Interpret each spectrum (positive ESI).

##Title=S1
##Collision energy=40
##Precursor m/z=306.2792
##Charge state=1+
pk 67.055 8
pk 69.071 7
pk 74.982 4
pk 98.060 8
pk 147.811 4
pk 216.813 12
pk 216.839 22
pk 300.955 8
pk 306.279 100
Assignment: Composition C20H36NO+; not identified further. A better scan would help confirm this. Eluted at 0.4 min.

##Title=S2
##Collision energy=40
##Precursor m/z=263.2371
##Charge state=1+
pk 58.066 20
pk 66.044 13
pk 67.055 36 <C5H7+ (loss of C13H24O)>
pk 79.055 18 <C6H7+ (loss of C12H24O)>
pk 81.071 50 <C6H9+ (loss of C12H22O)>
pk 83.086 17 <C6H11+ (loss of C12H20O)>
pk 95.086 42 <C7H11+ (loss of C11H20O)>
pk 100.076 70
pk 109.101 28 <C8H13+ (loss of C10H18O)>
pk 133.100 19
pk 160.075 19
pk 226.168 19
pk 263.237 100 <C18H31O+ precursor>
Assignment: Composition C18H31O+; not identified further. Estimated probability 1.00. The spectrum may be mixed. Eluted at 0.4 min.

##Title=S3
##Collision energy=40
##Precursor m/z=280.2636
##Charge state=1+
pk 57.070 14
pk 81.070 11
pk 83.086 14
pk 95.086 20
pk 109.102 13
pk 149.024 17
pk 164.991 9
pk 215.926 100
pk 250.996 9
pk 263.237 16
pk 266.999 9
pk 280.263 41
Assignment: Composition C18H34NO+; not identified further. A better scan would help confirm this. Eluted at 0.4 min.

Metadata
Source: Triticum aestivum
MS platform: Thermo Q Exactive HF-X Orbitrap
Sample: method: positive polarity, C18; extract: 80% methanol; material: grain; strain: Zhengmai 7698; chromatography: Reversed phase; Thermo Hypersil GOLD C18 (100 x 2.1mm, 1.9um); sample source: wheat grains
Dataset: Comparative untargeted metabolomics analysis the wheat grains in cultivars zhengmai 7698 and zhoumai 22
